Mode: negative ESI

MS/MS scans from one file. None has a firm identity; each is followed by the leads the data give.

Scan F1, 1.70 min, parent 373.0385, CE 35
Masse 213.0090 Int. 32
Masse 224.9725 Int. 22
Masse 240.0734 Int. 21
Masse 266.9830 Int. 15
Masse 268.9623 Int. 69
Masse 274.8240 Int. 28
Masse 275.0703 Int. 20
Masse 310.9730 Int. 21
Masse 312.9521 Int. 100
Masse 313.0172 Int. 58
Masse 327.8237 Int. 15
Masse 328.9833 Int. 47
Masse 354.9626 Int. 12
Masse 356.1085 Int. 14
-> Reads as inorganic or metal-containing ion. Confidence 0.65.

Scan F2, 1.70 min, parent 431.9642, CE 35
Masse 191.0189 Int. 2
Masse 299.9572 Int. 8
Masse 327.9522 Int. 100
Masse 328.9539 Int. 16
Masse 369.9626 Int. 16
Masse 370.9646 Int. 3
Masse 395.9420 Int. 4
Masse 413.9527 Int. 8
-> Reads as inorganic or metal-containing ion. Confidence 0.80.

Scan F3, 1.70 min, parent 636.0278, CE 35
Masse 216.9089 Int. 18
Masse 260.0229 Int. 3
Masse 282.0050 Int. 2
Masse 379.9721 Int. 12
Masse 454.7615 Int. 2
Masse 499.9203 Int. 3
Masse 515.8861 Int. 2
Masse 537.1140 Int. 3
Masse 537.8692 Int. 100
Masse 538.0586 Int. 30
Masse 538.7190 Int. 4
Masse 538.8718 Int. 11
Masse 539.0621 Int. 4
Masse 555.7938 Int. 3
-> Reads as inorganic or metal-containing ion. Confidence 0.65.

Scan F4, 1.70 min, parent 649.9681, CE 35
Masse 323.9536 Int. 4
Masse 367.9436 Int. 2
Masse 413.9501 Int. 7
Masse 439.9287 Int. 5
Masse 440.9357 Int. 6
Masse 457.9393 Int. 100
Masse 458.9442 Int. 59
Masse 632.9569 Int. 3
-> Reads as inorganic or metal-containing ion. Confidence 0.80.

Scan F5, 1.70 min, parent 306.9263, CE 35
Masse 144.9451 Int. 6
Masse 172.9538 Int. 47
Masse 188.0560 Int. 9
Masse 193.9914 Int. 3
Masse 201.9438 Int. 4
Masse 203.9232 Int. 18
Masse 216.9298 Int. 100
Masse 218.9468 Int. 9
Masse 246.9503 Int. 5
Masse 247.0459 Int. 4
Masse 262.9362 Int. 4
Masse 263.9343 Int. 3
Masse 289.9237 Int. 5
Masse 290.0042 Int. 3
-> Reads as inorganic or metal-containing ion. Confidence 0.65.

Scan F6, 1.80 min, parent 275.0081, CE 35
Masse 96.9596 Int. 8 <HO4S->
Masse 191.0191 Int. 5 <C6H7O7- (H4O3S lost)>
Masse 195.0505 Int. 100 <C6H11O7- (SO3 lost)>
Masse 196.0539 Int. 5
-> C6H11O10S-; most likely C6H12O10S as [M-H]-. No structure assigned. Confidence 0.90.
Possible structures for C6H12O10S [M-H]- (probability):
- 2,3,4,5-tetrahydroxy-6-sulfooxyhexanoic acid, O=C(O)C(O)C(O)C(O)C(O)COS(=O)(=O)O (0.15)
- O=S(=O)(O)OC(O)C1OC(O)C(O)C(O)C1O (0.05)
- something else (0.80)

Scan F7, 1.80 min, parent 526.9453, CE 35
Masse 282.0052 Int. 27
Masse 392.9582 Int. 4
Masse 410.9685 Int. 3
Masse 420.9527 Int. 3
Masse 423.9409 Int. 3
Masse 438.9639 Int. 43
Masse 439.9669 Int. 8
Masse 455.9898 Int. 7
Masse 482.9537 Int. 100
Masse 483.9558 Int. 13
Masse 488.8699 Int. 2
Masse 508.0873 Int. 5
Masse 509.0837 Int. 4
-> Reads as inorganic or metal-containing ion. Confidence 0.65.

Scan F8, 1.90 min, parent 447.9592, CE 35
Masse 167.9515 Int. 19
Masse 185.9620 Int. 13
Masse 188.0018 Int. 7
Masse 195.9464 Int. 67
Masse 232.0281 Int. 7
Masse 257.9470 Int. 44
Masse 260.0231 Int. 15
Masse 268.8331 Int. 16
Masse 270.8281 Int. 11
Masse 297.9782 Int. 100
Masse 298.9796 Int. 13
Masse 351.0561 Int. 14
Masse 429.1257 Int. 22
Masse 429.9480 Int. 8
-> Reads as inorganic or metal-containing ion. Confidence 0.65.

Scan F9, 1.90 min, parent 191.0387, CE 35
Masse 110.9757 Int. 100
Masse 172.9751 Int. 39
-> Reads as inorganic or metal-containing ion. Confidence 0.65.

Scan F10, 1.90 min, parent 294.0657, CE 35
Masse 96.9596 Int. 6 <HO4S->
Masse 111.0083 Int. 12 <C5H3O3->
Masse 128.0348 Int. 100 <C5H6NO3->
Masse 160.9316 Int. 4
Masse 162.0225 Int. 35 <C5H8NO3S->
Masse 165.0222 Int. 16 <C5H9O4S->
Masse 175.0243 Int. 9 <C6H7O6->
Masse 195.0383 Int. 6
Masse 204.0333 Int. 20 <C7H10NO4S- (C3H6O3 lost)>
Masse 204.9418 Int. 8
Masse 221.0663 Int. 6 <C8H13O7- (C2H3NS lost)>
Masse 234.0438 Int. 27 <C8H12NO5S- (C2H4O2 lost)>
Masse 249.0489 Int. 7
Masse 276.0598 Int. 25
-> Ion formula probably C10H16NO7S-. Confidence 0.54.

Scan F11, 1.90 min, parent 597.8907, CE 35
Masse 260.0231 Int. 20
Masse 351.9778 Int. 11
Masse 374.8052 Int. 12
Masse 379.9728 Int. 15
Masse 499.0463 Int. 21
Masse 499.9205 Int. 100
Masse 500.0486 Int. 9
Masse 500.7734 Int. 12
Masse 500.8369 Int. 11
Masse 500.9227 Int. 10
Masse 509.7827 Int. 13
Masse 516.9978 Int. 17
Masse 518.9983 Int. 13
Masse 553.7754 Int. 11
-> Reads as inorganic or metal-containing ion. Confidence 0.65.

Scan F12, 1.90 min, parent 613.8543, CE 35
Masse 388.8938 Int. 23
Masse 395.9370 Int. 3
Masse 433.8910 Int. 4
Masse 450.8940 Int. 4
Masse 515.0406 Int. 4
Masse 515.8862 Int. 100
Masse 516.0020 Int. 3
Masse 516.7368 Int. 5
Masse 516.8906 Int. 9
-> Reads as inorganic or metal-containing ion. Confidence 0.65.

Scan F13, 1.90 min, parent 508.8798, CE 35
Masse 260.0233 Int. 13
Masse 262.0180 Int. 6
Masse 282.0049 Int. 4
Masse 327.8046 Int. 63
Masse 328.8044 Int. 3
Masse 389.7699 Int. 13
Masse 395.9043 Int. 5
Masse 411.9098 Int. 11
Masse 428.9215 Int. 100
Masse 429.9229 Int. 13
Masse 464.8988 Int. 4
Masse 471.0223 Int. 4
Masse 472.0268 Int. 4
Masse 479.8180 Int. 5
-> Reads as inorganic or metal-containing ion. Confidence 0.65.

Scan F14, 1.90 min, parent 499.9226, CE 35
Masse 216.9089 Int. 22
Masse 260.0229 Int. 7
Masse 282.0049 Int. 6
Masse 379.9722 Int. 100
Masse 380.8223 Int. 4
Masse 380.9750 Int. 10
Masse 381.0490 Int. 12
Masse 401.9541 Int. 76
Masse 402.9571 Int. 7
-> Reads as inorganic or metal-containing ion. Confidence 0.80.

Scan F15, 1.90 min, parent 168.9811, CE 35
Masse 71.0134 Int. 7 <C3H3O2- (H2O4S lost)>
Masse 96.0087 Int. 6
Masse 96.9596 Int. 7 <HO4S- (C3H4O2 lost)>
Masse 124.0399 Int. 2
Masse 150.9702 Int. 100 <C3H3O5S- (H2O lost)>
-> Likely 3-sulfolactic acid, O=C(O)C(O)CS(=O)(=O)O (C3H6O6S, [M-H]-). Confidence 0.72.
Possible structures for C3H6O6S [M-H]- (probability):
- 3-sulfolactic acid, O=C(O)C(O)CS(=O)(=O)O (0.72)
- something else (0.28)

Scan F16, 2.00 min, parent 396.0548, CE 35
Masse 124.0068 Int. 86 <C2H6NO3S->
Masse 136.0068 Int. 8 <C3H6NO3S->
Masse 175.0242 Int. 3
Masse 193.0347 Int. 3
Masse 219.0142 Int. 4 <C7H7O8->
Masse 244.8773 Int. 6
Masse 264.0114 Int. 56 <C7H10N3O4S2->
Masse 291.0355 Int. 4
Masse 292.9984 Int. 3
Masse 334.9705 Int. 5
Masse 337.0707 Int. 100 <C11H17N2O8S- (CHNS lost)>
Masse 338.0741 Int. 10
Masse 359.1099 Int. 4
Masse 375.0146 Int. 6
-> Tentatively 5-Taurinomethyl-2-thiouridine, O=c1[nH]c(=S)n(C2OC(CO)C(O)C2O)cc1CNCCS(=O)(=O)O or a related isomer (C12H19N3O8S2, [M-H]-). Confidence 0.51.
Possible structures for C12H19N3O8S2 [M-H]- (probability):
- 5-Taurinomethyl-2-thiouridine, O=c1[nH]c(=S)n(C2OC(CO)C(O)C2O)cc1CNCCS(=O)(=O)O (0.40)
- O=c1[nH]c(=S)c(C2OC(CO)C(O)C2O)cn1CNCCS(=O)(=O)O (0.07)
- O=C1NC(=S)N=CC1(CNCCS(=O)(=O)O)C1OC(CO)C(O)C1O (0.04)
- something else (0.49)

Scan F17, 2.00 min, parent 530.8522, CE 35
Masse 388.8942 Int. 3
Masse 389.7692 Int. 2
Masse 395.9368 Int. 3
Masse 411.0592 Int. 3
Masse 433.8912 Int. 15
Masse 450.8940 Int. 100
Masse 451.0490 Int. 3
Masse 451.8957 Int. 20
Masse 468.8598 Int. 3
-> Reads as inorganic or metal-containing ion. Confidence 0.65.

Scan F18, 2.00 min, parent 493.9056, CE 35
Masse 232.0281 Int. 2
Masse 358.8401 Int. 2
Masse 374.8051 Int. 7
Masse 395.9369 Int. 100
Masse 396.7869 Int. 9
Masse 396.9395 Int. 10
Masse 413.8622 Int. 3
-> Reads as inorganic or metal-containing ion. Confidence 0.65.

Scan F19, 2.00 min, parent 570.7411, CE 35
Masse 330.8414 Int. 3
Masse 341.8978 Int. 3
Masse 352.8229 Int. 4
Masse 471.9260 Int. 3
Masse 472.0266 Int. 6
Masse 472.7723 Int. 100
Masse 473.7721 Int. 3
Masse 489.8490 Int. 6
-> Reads as inorganic or metal-containing ion. Confidence 0.80.

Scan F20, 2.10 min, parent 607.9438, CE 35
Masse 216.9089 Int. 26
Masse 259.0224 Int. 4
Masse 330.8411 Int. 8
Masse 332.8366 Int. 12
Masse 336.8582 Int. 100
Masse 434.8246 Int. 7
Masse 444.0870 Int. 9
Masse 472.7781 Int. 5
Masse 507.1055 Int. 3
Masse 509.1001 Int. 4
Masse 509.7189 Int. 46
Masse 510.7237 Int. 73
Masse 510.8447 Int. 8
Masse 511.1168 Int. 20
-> Reads as inorganic or metal-containing ion. Confidence 0.65.

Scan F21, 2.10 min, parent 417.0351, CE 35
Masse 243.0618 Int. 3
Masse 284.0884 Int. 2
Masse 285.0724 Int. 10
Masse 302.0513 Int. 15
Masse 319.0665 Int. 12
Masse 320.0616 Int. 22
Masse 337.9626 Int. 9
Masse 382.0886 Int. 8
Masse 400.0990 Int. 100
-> Ion formula C12H17O14S-; adduct and structure open. Another ion of the same compound would help confirm this. Some main peaks are unassigned, so the spectrum may be mixed.

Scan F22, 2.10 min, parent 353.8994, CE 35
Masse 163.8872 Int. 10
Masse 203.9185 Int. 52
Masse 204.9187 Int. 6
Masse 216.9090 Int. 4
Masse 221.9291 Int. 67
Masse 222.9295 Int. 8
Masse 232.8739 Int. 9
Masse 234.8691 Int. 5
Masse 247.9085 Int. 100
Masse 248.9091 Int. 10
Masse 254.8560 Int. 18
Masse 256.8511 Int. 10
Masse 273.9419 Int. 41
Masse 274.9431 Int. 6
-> Reads as inorganic or metal-containing ion. Confidence 0.65.

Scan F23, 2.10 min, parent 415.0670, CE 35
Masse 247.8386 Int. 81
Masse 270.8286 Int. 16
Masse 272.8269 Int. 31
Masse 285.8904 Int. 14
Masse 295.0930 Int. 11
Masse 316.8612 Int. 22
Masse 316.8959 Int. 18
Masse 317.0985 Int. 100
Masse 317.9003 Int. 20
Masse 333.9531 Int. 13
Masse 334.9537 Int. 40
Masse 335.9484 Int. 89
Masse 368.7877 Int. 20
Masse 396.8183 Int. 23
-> Reads as inorganic or metal-containing ion. Confidence 0.80.

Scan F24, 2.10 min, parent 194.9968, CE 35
Masse 80.9649 Int. 100 <HO3S->
Masse 129.0189 Int. 5 <C5H5O4- (H2O2S lost)>
Masse 150.0557 Int. 11
-> C5H7O6S-; most likely C5H8O6S as [M-H]-. No structure assigned. Confidence 0.74.

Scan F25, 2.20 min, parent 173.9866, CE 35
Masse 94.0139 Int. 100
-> Ion formula C5H4NO4S-; adduct and structure open. This scan alone may not settle the call.

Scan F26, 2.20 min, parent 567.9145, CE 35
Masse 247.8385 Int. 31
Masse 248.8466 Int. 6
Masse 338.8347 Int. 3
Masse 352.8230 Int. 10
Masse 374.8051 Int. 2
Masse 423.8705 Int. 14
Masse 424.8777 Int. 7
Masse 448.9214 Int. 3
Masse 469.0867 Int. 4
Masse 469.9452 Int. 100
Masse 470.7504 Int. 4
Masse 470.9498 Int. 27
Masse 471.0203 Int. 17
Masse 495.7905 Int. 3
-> Reads as inorganic or metal-containing ion. Confidence 0.65.

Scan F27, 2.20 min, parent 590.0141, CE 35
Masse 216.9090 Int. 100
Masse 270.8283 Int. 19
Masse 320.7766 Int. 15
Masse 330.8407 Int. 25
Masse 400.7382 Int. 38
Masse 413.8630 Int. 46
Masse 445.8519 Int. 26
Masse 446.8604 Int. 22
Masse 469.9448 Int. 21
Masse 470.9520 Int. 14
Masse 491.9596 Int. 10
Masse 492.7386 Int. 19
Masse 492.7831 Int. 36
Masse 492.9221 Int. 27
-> Reads as inorganic or metal-containing ion. Confidence 0.80.

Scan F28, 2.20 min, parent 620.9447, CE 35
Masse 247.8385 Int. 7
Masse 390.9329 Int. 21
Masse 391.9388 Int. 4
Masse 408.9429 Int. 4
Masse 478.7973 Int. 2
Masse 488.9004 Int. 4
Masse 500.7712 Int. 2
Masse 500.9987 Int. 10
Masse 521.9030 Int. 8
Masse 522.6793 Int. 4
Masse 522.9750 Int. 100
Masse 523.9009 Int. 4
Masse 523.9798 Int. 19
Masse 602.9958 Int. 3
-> Reads as inorganic or metal-containing ion. Confidence 0.65.

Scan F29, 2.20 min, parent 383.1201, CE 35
Masse 113.0241 Int. 18 <C5H5O3->
Masse 157.0138 Int. 13 <C6H5O5->
Masse 175.0244 Int. 17 <C6H7O6->
Masse 207.0871 Int. 100 <C8H15O6->
Masse 222.9915 Int. 10
Masse 238.9952 Int. 23
Masse 263.0088 Int. 22
Masse 263.0232 Int. 61
Masse 323.0981 Int. 31 <C12H19O10- (C2H4O2 lost)>
Masse 338.9431 Int. 16
Masse 341.1089 Int. 12 <C12H21O11- (C2H2O lost)>
Masse 341.8453 Int. 13
Masse 364.1623 Int. 28
Masse 366.0645 Int. 11
-> Ion formula probably C14H23O12-. Confidence 0.55.
